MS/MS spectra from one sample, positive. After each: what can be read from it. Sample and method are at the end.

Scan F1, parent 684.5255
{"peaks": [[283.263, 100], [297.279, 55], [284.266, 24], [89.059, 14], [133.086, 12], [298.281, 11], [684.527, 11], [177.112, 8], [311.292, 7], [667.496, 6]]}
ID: Small ions: 133.086 C6H13O3+, 89.059 C4H9O2+. Retention time: 6.9 min.

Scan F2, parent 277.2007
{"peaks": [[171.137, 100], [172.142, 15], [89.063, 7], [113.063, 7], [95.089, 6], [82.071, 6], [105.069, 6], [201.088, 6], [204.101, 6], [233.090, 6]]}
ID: Best ion formula, uncertain: C14H29O5+. The call may need more than this one scan. Retention time: 3.6 min.
Possible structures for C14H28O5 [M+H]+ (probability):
  2-[2-(2-hydroxyethoxy)ethoxy]ethyl 2-propylpentanoate, CCCC(CCC)C(=O)OCCOCCOCCO: 0.06
  2-[2-(2-hydroxyethoxy)ethoxy]ethyl 2-ethylhexanoate, CCCCC(CC)C(=O)OCCOCCOCCO: 0.05
  something else: 0.89

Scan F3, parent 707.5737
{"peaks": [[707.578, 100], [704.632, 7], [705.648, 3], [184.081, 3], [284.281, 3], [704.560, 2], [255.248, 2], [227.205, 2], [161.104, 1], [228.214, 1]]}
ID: No confident match or formula. Retention time: 9.5 min.

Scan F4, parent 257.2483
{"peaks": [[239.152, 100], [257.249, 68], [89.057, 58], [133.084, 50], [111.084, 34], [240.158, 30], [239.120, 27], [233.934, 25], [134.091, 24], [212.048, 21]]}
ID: No confident match or formula. Retention time: 1.6 min.

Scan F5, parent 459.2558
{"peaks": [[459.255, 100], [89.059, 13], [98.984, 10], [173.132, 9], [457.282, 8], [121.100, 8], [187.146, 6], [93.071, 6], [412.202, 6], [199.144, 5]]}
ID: Small ions: 173.132 C13H17+, 121.100 C9H13+, 89.059 C4H9O2+. Possible markers: 89.059 (polyethylene glycol unit). Retention time: 4.2 min.

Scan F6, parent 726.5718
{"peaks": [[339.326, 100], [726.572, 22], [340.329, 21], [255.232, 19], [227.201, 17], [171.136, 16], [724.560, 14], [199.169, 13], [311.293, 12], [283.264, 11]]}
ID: No confident match or formula. Retention time: 7.9 min.

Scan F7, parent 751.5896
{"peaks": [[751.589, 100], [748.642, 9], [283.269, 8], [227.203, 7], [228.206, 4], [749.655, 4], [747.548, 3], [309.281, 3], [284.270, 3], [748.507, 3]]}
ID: Unassigned. Retention time: 9.4 min.

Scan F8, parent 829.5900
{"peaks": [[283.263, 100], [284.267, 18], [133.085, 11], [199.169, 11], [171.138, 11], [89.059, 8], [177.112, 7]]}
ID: Small ions: 133.085 C6H13O3+, 89.059 C4H9O2+. Retention time: 6.5 min.

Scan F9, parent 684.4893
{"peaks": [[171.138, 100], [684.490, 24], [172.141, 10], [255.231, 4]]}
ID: Fragment formulas: 255.231 C16H31O2+, 171.138 C10H19O2+. Ion C34H70NO12+, likely [M+NH4]+ of C34H66O12; structure open. Retention time: 6.0 min.
Possible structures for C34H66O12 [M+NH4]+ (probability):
  CCCCCCCC(=O)OCCOCCOCCOCCOCCOCCOCCOCCOCCOC(=O)CCCCCCC: 0.46
  CCCCC(CC)C(=O)OCCOCCOCCOCCOCCOCCOCCOCCOCCOC(=O)C(CC)CCCC: 0.09
  CCCCCCCC(=O)OCCOCCOCCOCCOCCOCCOCCOCCOCCOC(=O)C(CC)CCCC: 0.04
  something else: 0.41

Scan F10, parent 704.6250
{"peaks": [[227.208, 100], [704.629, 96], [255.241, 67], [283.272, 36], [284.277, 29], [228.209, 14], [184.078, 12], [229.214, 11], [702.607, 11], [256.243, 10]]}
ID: Unknown. Retention time: 9.4 min.

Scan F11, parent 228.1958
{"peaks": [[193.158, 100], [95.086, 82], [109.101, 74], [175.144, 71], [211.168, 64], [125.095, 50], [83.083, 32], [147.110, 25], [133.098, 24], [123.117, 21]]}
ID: Mass differences fit NH3 to 211.168, H2O + NH3 to 193.158. The ion is C13H26NO2+. A better scan would help confirm this. Retention time: 3.4 min.

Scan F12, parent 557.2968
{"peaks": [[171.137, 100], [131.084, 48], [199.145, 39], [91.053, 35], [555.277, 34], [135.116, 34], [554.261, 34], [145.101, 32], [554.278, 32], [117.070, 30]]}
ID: Small ions: 171.137 C10H19O2+, 135.116 C10H15+, 131.084 C10H11+. Retention time: 4.1 min.

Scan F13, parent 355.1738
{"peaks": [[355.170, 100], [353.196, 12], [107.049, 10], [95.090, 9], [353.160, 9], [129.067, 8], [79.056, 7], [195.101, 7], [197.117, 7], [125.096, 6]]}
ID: Small ions: 107.049 C7H7O+. Retention time: 3.5 min.

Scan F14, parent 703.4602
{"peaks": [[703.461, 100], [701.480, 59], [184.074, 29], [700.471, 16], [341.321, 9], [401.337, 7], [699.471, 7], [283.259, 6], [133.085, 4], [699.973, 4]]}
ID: Small ions: 133.085 C6H13O3+. Retention time: 7.0 min.

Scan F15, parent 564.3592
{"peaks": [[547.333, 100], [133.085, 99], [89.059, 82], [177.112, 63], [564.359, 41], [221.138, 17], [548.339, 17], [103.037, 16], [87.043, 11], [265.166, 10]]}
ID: Best structure, with high confidence: dodecaethylene glycol, OCCOCCOCCOCCOCCOCCOCCOCCOCCOCCOCCOCCO (C24H50O13, [M+NH4]+). Class: Organooxygen compounds. Retention time: 2.6 min.
Possible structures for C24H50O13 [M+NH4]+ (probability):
  dodecaethylene glycol, OCCOCCOCCOCCOCCOCCOCCOCCOCCOCCOCCOCCO: 0.97
  something else: 0.03

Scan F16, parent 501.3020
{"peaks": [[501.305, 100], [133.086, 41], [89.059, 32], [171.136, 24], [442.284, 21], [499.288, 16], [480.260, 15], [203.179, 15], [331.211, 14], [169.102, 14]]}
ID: Small ions: 89.059 C4H9O2+. Possible markers: 89.059 (polyethylene glycol unit). Retention time: 3.5 min.

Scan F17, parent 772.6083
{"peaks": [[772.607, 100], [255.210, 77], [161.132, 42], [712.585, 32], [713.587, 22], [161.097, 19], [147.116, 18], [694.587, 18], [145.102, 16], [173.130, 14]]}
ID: Mass differences fit C2H4O2 to 712.585. Main product ions: 712.585 C45H78NO5+, 255.210 C19H27+, 161.132 C12H17+, 147.116 C11H15+. Best ion formula, uncertain: C47H82NO7+. Retention time: 11.8 min.

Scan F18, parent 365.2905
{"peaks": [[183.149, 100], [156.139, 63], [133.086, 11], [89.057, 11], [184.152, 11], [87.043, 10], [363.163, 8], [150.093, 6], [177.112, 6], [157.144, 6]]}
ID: The ion is C20H37N4O2+. A better scan would help confirm this. Retention time: 2.8 min.

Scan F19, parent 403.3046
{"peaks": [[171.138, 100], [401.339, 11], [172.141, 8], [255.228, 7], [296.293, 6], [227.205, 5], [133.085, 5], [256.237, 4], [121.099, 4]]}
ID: [M+H]+ of C22H42O6; a weak lead is Triethylene glycol bis(2-ethylhexanoate), CCCCC(CC)C(=O)OCCOCCOCCOC(=O)C(CC)CCCC or something close to it. A better scan would help confirm this. Retention time: 6.4 min.
Possible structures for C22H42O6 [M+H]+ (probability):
  Triethylene glycol bis(2-ethylhexanoate), CCCCC(CC)C(=O)OCCOCCOCCOC(=O)C(CC)CCCC: 0.27
  CCCCC(CC)C(=O)OC(C)OCCOC(C)OC(=O)C(CC)CCCC: 0.04
  something else: 0.69

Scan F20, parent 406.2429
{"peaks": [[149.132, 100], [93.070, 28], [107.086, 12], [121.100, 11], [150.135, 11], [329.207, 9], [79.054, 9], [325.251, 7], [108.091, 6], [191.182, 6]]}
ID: Main product ions: 149.132 C11H17+, 121.100 C9H13+, 107.086 C8H11+, 93.070 C7H9+, 79.054 C6H7+. Best ion formula, uncertain: C19H36NO8+. Retention time: 4.0 min.

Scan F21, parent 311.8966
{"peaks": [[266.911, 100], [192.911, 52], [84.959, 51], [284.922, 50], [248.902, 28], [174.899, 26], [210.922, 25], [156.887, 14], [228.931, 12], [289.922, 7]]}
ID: Reads as inorganic or metal-containing ion. Retention time: 10.3 min.

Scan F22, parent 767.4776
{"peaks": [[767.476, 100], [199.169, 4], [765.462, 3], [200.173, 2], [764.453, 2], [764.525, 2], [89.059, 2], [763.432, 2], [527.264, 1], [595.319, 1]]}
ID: Small ions: 89.059 C4H9O2+. Possible markers: 89.059 (polyethylene glycol unit). Retention time: 4.5 min.

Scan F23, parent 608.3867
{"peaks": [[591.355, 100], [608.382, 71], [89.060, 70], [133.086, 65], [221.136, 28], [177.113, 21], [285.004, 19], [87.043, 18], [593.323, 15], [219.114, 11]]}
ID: Likely HO-PEG13-OH, OCCOCCOCCOCCOCCOCCOCCOCCOCCOCCOCCOCCOCCO (C26H54O14, [M+NH4]+). Retention time: 0.9 min.
Possible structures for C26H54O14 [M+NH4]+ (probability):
  HO-PEG13-OH, OCCOCCOCCOCCOCCOCCOCCOCCOCCOCCOCCOCCOCCO: 0.84
  something else: 0.16

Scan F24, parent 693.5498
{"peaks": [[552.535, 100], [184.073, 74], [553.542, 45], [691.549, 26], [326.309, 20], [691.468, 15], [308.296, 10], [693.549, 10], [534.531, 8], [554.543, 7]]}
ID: Best ion formula, uncertain: C37H78N2O7P+. Retention time: 12.0 min.

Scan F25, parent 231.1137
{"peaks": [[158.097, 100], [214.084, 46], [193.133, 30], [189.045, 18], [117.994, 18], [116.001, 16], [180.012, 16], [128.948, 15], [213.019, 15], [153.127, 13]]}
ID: Best ion formula, uncertain: C13H15N2O2+. A better scan would help confirm this. Retention time: 1.7 min.

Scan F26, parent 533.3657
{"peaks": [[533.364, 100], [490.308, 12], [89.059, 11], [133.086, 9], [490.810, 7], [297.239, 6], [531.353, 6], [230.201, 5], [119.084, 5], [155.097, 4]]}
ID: Small ions: 133.086 C6H13O3+, 119.084 C9H11+, 89.059 C4H9O2+. Possible markers: 133.086 (polyethylene glycol unit), 89.059 (polyethylene glycol unit). Tentative formulas, best first: C26H54NaO9+ 0.08. Retention time: 4.7 min.

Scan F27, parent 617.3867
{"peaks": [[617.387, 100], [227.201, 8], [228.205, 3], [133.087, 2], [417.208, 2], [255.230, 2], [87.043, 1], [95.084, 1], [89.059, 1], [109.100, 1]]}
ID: Small ions: 109.100 C8H13+, 89.059 C4H9O2+. Retention time: 5.7 min.

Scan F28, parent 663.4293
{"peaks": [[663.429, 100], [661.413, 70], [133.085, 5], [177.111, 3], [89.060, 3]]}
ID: Tentative formulas, best first: C34H63O12+ 0.20. Retention time: 5.4 min.

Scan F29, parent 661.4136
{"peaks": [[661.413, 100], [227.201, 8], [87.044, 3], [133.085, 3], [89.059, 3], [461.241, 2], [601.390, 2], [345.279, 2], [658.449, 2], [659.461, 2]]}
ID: Mass differences fit C2H4O2 to 601.390. Small ions: 89.059 C4H9O2+. Possible markers: 89.059 (polyethylene glycol unit). Retention time: 5.7 min.

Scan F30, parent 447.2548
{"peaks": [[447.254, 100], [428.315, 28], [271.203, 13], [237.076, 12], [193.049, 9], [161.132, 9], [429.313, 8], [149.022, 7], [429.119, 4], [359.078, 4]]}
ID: Small ions: 161.132 C12H17+. Retention time: 3.2 min.

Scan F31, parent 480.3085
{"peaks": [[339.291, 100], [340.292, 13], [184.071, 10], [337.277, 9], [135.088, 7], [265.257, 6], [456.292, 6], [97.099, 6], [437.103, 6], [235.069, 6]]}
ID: The ion is C23H47NO7P+. Retention time: 11.6 min.

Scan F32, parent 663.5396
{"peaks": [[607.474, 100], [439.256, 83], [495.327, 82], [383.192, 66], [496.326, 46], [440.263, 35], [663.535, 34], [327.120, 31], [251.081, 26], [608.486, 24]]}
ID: Mass differences fit C4H8 to 607.474. Retention time: 9.7 min.

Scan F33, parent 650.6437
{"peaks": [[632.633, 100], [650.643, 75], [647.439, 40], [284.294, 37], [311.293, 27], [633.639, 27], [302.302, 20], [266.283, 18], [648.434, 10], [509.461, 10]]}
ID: Ion C42H84NO3+, likely [M+H]+ of C42H83NO3; structure open. Class: Sphingolipids. Retention time: 12.0 min.

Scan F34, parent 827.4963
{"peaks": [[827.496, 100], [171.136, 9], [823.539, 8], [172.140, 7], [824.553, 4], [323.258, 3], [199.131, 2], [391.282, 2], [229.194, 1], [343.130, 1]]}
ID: Unknown. Retention time: 3.9 min.

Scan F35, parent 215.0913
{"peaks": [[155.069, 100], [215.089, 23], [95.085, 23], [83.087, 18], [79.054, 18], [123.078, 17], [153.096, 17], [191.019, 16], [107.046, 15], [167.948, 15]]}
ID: Mass differences fit C2H4O2 to 155.069. Best ion formula, uncertain: C10H15O5+. Retention time: 1.4 min.

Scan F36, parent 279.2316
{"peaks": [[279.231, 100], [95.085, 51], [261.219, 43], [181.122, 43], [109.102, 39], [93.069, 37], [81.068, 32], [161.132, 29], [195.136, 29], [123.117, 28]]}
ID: Mass differences fit H2O to 261.219. The ion is C18H31O2+. Retention time: 6.0 min.

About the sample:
Source: Homo sapiens
Instrument: maXis
Method: maXis QTOF LC-MS
Study: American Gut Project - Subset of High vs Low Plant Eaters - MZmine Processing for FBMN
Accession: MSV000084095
